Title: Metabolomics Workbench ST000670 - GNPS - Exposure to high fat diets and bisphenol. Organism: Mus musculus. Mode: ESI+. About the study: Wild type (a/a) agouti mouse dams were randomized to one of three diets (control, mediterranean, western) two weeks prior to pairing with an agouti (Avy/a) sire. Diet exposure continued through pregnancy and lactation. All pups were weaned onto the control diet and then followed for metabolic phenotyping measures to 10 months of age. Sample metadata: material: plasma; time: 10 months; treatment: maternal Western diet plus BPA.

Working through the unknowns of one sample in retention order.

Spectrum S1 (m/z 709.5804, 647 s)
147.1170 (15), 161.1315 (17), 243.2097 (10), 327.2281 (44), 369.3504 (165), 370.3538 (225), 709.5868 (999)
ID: By mass alone: 161.1315 C12H17+, 147.1170 C11H15+.

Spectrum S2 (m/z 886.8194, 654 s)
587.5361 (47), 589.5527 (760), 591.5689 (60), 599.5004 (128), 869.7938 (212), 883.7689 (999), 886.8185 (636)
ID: Tentative composition C57H108NO5+.

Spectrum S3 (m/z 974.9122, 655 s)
88.1125 (169), 909.7846 (81), 948.8048 (39), 948.8875 (104, C60H118NO6+), 974.9062 (999, precursor)
ID: Tentative composition C62H120NO6+. Confidence 0.70.

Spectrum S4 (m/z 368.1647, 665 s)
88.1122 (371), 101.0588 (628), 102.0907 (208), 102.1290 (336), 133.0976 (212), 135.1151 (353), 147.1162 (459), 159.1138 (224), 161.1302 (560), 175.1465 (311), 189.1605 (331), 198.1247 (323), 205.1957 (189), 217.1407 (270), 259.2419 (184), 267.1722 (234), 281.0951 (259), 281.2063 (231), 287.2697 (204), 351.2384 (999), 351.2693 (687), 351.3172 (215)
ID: By mass alone: 147.1162 C11H15+, 88.1122 C5H14N+.

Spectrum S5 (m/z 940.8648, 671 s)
369.3484 (13, C27H45+), 492.4034 (60, C30H54NO4+), 591.5707 (83, C39H75O3+), 593.5852 (45, C39H77O3+), 594.5887 (113), 595.5922 (118), 599.5021 (41, C39H67O4+), 617.5872 (67, C41H77O3+), 619.5992 (33, C41H79O3+), 625.5176 (26), 639.5588 (13), 641.5861 (70, C43H77O3+), 643.6016 (312, C43H79O3+), 645.6156 (48, C43H81O3+), 653.5493 (20), 666.5900 (14), 667.5974 (39, C45H79O3+), 923.8417 (236, C61H111O5+), 940.8624 (999, precursor)
ID: Tentative composition C61H114NO5+.

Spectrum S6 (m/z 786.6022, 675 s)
184.0718 (210, C5H15NO4P+), 369.3503 (143, C27H45+), 666.6188 (33), 786.5997 (999, precursor)
ID: Tentative composition C44H85NO8P+. Confidence 0.82.

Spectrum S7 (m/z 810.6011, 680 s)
184.0720 (197, C5H15NO4P+), 782.5691 (212, C44H81NO8P+), 810.6004 (999, precursor)
ID: C46H85NO8P+; most likely C46H84NO8P as [M+H]+. No structure assigned. Likely class: Glycerophospholipids. Confidence 0.89.

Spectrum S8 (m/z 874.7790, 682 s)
184.0713 (111, C9H12O4+•), 369.3493 (146, C27H45+), 575.5013 (347, C37H67O4+), 577.5182 (223, C37H69O4+), 601.5181 (236, C39H69O4+), 603.5319 (79, C39H71O4+), 690.6187 (52), 758.5695 (633), 787.6019 (31), 857.7609 (40, C55H101O6+), 874.7846 (999, precursor)
ID: The ion is C55H104NO6+. Likely class: Glycerolipids. This scan alone may not settle the call. Confidence 0.94.

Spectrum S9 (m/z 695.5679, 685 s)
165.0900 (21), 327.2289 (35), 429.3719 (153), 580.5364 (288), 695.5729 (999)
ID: Tentative composition C47H76NaO2+. This scan alone may not settle the call.

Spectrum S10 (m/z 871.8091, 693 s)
551.5039 (33, C35H67O4+), 565.5525 (46, C37H73O3+), 579.5326 (43), 593.5845 (367, C39H77O3+), 621.6150 (15, C41H81O3+), 849.8284 (31), 866.8473 (126), 871.8083 (999, precursor)
ID: Tentative composition C55H108NaO5+. Confidence 0.50.

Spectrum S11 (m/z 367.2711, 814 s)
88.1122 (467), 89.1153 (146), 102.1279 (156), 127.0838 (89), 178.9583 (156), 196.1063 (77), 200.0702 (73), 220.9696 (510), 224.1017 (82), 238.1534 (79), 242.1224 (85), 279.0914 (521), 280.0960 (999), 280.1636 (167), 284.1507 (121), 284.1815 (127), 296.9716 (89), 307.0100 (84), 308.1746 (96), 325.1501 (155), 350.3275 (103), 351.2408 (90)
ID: By mass alone: 102.1279 C6H16N+, 88.1122 C5H14N+.

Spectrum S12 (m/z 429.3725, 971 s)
88.1128 (20), 102.1281 (10), 137.0950 (10, C9H13O+), 149.0948 (24, C10H13O+), 163.1108 (39, C11H15O+), 165.0897 (222, C10H13O2+), 175.1088 (11), 177.0897 (27, C11H13O2+), 191.1055 (28, C12H15O2+), 205.1211 (37, C13H17O2+), 219.1366 (24, C14H19O2+), 233.1556 (10), 289.2148 (10, C19H29O2+), 371.1619 (11), 383.3281 (66, C27H43O+), 401.3448 (12), 411.3599 (13, C29H47O+), 429.3710 (999, precursor)
ID: Tentative composition C29H49O2+. This spectrum alone may not be enough to confirm it. Confidence 0.66.

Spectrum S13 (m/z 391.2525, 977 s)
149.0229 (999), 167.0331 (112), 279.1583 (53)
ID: Ranked ion formulas (unconfirmed): C20H39O5S+ 0.09.

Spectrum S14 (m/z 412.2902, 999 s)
59.0503 (114), 87.0436 (72, C4H7O2+), 88.1123 (102), 117.0902 (44, C6H13O2+), 175.1314 (91, C9H19O3+), 203.1258 (33, C10H19O4+), 233.1731 (48, C12H25O4+), 367.2672 (65, C18H39O7+), 371.1623 (126), 395.2628 (750, C19H39O8+), 395.3834 (50), 412.2889 (999, precursor)
ID: Tentative composition C19H42NO8+. Confidence 0.55.
Chance of each structure for C19H38O8 [M+NH4]+: CC(O)COC(C)COC(C)COC(C)COC(C)COC(C)COC=O (in silico), p=12%; something else, p=88%

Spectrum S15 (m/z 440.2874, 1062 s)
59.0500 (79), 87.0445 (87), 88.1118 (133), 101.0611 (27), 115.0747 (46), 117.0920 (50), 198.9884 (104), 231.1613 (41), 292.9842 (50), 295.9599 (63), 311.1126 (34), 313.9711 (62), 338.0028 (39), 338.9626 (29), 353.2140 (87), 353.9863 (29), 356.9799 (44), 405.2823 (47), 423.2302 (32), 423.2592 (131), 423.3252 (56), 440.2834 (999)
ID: Mass differences fit NH3 to 423.2592. By mass alone: 88.1118 C5H14N+, 87.0445 C4H7O2+, 59.0500 C3H7O+.

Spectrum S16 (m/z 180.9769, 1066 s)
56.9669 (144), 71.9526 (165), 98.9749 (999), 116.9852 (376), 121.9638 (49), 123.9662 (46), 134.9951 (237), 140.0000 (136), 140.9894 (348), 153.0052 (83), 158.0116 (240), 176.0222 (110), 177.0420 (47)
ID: Probably not a sample metabolite as such: calcium adduct ion, CaC4H6O4Na+. Confidence 0.73.

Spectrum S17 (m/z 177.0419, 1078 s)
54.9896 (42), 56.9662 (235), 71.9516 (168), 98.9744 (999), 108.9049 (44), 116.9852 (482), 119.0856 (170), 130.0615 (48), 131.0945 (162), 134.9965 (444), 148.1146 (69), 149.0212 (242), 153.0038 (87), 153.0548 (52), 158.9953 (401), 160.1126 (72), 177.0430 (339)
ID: Probably not a sample metabolite as such: calcium adduct ion, CaC5H13O4+. This scan alone may not settle the call. Confidence 0.88.

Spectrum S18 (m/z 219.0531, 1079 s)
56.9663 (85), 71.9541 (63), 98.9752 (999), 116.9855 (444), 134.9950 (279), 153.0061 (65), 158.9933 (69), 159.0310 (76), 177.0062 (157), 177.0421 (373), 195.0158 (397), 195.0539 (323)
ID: Mass differences fit C2H2O to 177.0421, C3H6 to 177.0062.
